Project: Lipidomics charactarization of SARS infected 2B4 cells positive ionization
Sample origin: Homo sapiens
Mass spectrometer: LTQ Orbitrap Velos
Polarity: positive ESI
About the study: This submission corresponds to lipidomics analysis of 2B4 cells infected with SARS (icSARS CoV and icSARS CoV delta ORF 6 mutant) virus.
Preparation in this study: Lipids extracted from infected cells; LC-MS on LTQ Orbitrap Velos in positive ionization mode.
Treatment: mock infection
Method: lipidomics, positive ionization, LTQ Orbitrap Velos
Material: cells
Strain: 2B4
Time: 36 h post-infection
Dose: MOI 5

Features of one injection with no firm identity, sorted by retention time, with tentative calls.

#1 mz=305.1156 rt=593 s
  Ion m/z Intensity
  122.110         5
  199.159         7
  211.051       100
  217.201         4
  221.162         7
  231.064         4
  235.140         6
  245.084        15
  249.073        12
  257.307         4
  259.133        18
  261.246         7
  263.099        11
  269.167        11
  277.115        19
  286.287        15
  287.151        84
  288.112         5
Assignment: Ion formula C20H17O3+; adduct and structure open. A better scan would help confirm this. Some main peaks are unassigned, so the spectrum may be mixed.

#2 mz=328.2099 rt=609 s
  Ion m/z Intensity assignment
   98.984        34
  139.038        19 C7H7O3+
  149.096         5 C10H13O+
  174.992         5
  181.049        92
  191.105         3
  199.059       100 C9H11O5+
  209.116        34 C12H17O3+
  223.204        12 C15H27O+
  237.112         4
  265.179         9 C16H25O3+ (CH5NO2 lost)
  293.172         6 C17H25O4+ (H2O + NH3 lost)
  309.184         4
  310.148         5
  310.186        18
  311.184         5 C17H27O5+ (NH3 lost)
Assignment: Ion C17H30NO5+, likely [M+NH4]+ of C17H26O5; structure open.

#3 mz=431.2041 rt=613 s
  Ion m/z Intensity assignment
  109.136         3
  119.085        48  C9H11+
  133.064        42  C9H9O+
  134.067        15
  135.079       100 C9H11O+
  184.065         4
  190.172         4
  206.119         4
  320.809         4
Assignment: Best ion formula, uncertain: C24H31O7+. A better scan would help confirm this.

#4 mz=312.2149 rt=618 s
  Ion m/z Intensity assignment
  121.064         3
  123.043        16 C7H7O2+
  161.095         7 C11H13O+
  165.054       100 C9H9O3+
  165.127         9 C11H17O+
  183.064        26 C9H11O4+
  203.105         6
  206.080         5
  239.126         6 C13H19O4+ (C4H11N lost)
  249.184         9 C16H25O2+ (CH5NO2 lost)
  259.168         5 C17H23O2+ (2 H2O + NH3 lost)
  267.194        38 C16H27O3+ (CH3NO lost)
  277.178         9 C17H25O3+ (H2O + NH3 lost)
Assignment: Ion C17H30NO4+, likely [M+NH4]+ of C17H26O4; structure open.

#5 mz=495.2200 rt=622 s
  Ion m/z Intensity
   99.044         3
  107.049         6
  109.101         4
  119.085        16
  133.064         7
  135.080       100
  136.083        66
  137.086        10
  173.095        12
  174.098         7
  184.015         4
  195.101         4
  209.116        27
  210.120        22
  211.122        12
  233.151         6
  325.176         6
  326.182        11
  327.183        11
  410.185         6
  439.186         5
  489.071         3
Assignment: By mass alone: 135.080 C9H11O+, 119.085 C9H11+, 107.049 C7H7O+. No confident formula. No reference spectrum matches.

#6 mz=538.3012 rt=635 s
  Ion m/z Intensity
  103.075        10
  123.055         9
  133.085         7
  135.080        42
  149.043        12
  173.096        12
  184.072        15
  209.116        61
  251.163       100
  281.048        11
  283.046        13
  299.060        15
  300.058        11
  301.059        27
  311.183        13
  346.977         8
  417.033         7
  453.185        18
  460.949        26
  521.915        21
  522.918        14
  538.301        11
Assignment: By mass alone: 135.080 C9H11O+, 133.085 C6H13O3+, 123.055 C6H7N2O+, 103.075 C5H11O2+. No confident formula. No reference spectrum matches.

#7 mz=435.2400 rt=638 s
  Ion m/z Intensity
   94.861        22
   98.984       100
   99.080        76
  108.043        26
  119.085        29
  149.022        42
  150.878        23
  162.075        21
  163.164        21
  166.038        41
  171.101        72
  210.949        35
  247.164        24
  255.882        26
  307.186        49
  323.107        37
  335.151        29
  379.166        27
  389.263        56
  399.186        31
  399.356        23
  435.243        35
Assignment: By mass alone: 171.101 C9H15O3+, 119.085 C9H11+, 99.080 C6H11O+. No confident formula. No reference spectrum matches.

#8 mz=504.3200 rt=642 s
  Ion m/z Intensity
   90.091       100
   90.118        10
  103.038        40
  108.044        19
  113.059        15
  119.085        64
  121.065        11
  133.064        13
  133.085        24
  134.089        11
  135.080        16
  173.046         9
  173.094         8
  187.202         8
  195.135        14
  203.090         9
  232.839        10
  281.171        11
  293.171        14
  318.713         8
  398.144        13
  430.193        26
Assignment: By mass alone: 135.080 C9H11O+, 133.085 C6H13O3+, 121.065 C8H9O+, 119.085 C9H11+, 113.059 C6H9O2+, 108.044 C6H6NO+, 103.038 C4H7O3+, 90.091 C4H12NO+. No confident formula. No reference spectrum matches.
